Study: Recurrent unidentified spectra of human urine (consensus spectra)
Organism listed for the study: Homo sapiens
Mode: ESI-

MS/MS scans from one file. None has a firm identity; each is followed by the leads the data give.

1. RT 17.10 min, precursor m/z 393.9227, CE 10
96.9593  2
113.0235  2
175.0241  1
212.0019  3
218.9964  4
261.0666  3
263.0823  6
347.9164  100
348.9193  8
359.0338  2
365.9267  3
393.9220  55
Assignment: Tentative composition C14H8Cl4NO4-. Confidence 0.65.
Peak assignments: 347.9164 C13H6Cl4NO2- loss of CH2O2; 393.9220 C14H8Cl4NO4- precursor

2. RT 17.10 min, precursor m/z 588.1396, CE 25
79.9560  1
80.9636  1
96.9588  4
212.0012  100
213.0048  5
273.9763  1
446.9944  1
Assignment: Tentative formulas, best first: C19H32N3O14P2- 0.12.

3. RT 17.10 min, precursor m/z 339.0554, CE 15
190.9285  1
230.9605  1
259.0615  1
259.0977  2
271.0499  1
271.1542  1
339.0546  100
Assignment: C15H15O7S-; most likely C15H16O7S as [M-H]-. No structure assigned. A better scan would help confirm this. Confidence 0.92.
Peak assignments: 259.0615 C14H11O5- loss of CH4O2S; 259.0977 C15H15O4- loss of SO3; 339.0546 C15H15O7S- precursor

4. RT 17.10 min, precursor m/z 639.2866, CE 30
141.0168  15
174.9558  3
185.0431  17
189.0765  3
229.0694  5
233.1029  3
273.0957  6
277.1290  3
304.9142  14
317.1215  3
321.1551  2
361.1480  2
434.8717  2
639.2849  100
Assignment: Not annotated.

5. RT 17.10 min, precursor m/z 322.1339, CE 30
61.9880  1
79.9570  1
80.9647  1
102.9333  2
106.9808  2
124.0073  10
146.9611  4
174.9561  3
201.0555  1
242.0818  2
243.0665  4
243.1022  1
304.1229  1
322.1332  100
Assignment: Precursor loses H2O to 304.1229.

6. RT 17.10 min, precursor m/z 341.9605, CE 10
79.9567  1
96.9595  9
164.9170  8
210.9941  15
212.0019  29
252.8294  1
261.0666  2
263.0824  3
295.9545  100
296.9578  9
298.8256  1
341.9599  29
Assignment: Precursor loses CH2O2 to 295.9545. Tentative formulas, best first: C10H10Cl2NO6S- 0.09.

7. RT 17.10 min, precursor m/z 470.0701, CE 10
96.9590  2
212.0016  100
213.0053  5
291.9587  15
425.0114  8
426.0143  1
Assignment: Tentative formulas, best first: C18H20N3O8S2- 0.21.

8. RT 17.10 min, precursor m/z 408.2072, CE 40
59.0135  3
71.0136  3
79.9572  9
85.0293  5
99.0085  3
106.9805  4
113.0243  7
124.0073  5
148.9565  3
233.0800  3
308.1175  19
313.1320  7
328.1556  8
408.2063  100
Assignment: Small ions: 113.0243 C5H5O3-, 99.0085 C4H3O3-, 85.0293 C4H5O2-, 71.0136 C3H3O2-, 59.0135 C2H3O2-. Possible markers: 113.0243 (hexuronic acid or hexose fragment). Tentative formulas, best first: C18H34NO7S- 0.21.

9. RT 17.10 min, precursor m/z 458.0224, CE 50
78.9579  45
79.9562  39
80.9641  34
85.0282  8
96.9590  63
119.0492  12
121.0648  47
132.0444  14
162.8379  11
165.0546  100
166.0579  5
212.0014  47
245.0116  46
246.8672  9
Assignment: Unknown.

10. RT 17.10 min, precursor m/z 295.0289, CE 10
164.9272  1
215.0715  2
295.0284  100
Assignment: Tentative composition C13H11O6S-. Confidence 0.68.
Peak assignments: 215.0715 C13H11O3- loss of SO3; 295.0284 C13H11O6S- precursor

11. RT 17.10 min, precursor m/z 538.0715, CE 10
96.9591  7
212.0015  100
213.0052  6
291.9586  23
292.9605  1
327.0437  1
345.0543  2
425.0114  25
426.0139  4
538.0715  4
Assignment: Tentative formulas, best first: C19H24NO13S2- 0.62. If right, neutral C19H25NO13S2, [M-H]-. Under C19H24NO13S2-: fragment formulas: 212.0015 C8H6NO4S-, 96.9591 HO4S-.

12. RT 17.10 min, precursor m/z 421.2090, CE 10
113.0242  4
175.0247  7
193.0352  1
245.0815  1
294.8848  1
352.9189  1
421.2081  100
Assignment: Tentative composition C19H33O10-. Confidence 0.65.
Peak assignments: 113.0242 C5H5O3-; 175.0247 C6H7O6-; 193.0352 C6H9O7-; 421.2081 C19H33O10- precursor

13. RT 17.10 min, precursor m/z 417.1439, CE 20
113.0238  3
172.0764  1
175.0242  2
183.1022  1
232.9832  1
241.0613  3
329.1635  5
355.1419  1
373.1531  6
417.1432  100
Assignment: Precursor loses CO2 to 373.1531. Tentative formulas, best first: C17H26N2O8P- 0.48; C19H21N4O7- 0.14.

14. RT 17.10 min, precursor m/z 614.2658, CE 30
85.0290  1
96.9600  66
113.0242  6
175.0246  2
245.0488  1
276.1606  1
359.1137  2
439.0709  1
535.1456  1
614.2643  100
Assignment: Tentative formulas, best first: C29H44NO11S- 0.72. If right, neutral C29H45NO11S, [M-H]-. Under C29H44NO11S-: peaks explained: 113.0242 C5H5O3-, 96.9600 HO4S-.

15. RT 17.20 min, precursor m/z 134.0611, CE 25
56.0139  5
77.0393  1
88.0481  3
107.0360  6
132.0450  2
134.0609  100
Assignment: C8H8NO-; most likely C8H9NO as [M-H]-. No structure assigned.

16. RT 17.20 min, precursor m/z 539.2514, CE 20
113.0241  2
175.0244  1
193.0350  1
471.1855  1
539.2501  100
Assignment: C27H39O11-; most likely C27H40O11 as [M-H]-. No structure assigned. Likely class: Steroids and steroid derivatives. Confidence 0.90.
Possible structures for C27H40O11 [M-H]- (probability): 29% Tetrahydroaldosterone-3-glucuronide, CC12CCC(OC3OC(C(=O)O)C(O)C(O)C3O)CC1CCC1C2C2CC3(C(O)O2)C(C(=O)CO)CCC13; 7% CC12CCC(O)CC1CCC1C2C(=O)CC2(C)C1CCC2(O)C(=O)COC1OC(C(=O)O)C(O)C(O)C1O; 64% something else
Peak assignments: 113.0241 C5H5O3-; 175.0244 C6H7O6-; 193.0350 C6H9O7-; 471.1855 C22H31O11- loss of C5H8; 539.2501 C27H39O11- precursor

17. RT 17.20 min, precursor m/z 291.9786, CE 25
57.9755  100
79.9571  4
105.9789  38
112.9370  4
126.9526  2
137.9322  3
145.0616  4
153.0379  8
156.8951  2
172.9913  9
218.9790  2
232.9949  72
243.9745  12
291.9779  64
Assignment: Precursor loses CH4S to 243.9745. Tentative formulas, best first: C12H7ClN3S2- 0.23; C8H6NO9S- 0.10.

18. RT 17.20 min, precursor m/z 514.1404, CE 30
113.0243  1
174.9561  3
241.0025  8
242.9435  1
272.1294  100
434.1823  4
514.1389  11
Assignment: Tentative formulas, best first: C22H28NO11S- 0.49.

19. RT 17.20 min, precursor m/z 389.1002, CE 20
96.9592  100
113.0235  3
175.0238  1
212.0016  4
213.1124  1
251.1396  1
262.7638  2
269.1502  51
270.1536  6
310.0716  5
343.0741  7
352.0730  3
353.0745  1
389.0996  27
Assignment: Tentative formulas, best first: C15H21N2O8S- 0.12.

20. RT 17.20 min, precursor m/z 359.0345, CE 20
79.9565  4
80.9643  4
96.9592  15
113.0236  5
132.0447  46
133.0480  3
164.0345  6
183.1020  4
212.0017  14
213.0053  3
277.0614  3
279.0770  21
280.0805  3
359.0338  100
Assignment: Precursor loses SO3 to 279.0770. Tentative formulas, best first: C16H11N2O6S- 0.44.

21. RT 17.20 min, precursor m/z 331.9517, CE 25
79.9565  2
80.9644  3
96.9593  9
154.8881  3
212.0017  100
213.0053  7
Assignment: Tentative formulas, best first: C12H5Cl2FNO5- 0.33.

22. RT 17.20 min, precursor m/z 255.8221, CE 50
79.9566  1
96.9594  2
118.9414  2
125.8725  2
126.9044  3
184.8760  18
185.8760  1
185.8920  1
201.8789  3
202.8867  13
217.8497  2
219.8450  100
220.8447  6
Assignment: Reads as inorganic or metal-containing ion. Confidence 0.80.

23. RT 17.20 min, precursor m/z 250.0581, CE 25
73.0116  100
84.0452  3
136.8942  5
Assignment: Tentative composition C9H16NO3S2-. Confidence 0.80.
Peak assignments: 73.0116 C3H5S-

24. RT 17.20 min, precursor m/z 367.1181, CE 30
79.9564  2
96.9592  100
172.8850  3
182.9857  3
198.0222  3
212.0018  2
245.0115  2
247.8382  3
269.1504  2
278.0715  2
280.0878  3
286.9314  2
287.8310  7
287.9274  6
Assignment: Tentative formulas, best first: C13H23N2O8S- 0.08.

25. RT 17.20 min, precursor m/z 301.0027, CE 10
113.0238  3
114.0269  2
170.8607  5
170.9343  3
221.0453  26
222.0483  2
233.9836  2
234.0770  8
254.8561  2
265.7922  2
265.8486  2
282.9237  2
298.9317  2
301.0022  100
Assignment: Tentative composition C11H9O8S-. Confidence 0.72.
Peak assignments: 113.0238 C5H5O3-; 221.0453 C11H9O5- loss of SO3; 301.0022 C11H9O8S- precursor

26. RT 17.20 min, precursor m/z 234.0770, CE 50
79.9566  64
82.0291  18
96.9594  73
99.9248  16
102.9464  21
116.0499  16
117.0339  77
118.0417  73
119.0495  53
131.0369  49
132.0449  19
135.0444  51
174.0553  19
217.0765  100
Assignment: Tentative composition C12H12NO4-. Confidence 0.81.
Peak assignments: 82.0291 C4H4NO-; 116.0499 C8H6N-; 117.0339 C8H5O-; 118.0417 C8H6O-•; 119.0495 C8H7O-; 131.0369 C8H5NO-•; 132.0449 C8H6NO-; 135.0444 C8H7O2- loss of C4H5NO2; 174.0553 C10H8NO2- loss of C2H4O2

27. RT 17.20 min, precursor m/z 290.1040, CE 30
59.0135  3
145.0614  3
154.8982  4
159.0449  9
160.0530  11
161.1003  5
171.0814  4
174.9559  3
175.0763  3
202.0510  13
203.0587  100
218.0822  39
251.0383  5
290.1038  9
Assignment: C15H16NO5-; most likely C15H17NO5 as [M-H]-. No structure assigned. Confidence 0.82.
Peak assignments: 159.0449 C10H7O2-; 160.0530 C10H8O2-•; 171.0814 C12H11O-; 202.0510 C11H8NO3- loss of C4H8O2; 203.0587 C11H9NO3-•; 218.0822 C12H12NO3- loss of C3H4O2; 290.1038 C15H16NO5- precursor

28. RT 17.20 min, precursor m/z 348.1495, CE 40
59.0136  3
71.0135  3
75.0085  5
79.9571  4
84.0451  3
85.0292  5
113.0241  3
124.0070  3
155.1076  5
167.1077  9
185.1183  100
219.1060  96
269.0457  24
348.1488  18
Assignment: Precursor loses C5H7NO3 to 219.1060. Tentative formulas, best first: C15H26NO6S- 0.57. If right, neutral C15H27NO6S, [M-H]-. Under C15H26NO6S-: main product ions: 219.1060 C10H19O3S-, 185.1183 C10H17O3-, 167.1077 C10H15O2-, 155.1076 C9H15O2-, 85.0292 C4H5O2-, 75.0085 C2H3O3-.

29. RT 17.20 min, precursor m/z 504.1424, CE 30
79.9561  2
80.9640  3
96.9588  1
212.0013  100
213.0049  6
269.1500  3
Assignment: Tentative formulas, best first: C17H30NO14S- 0.08.
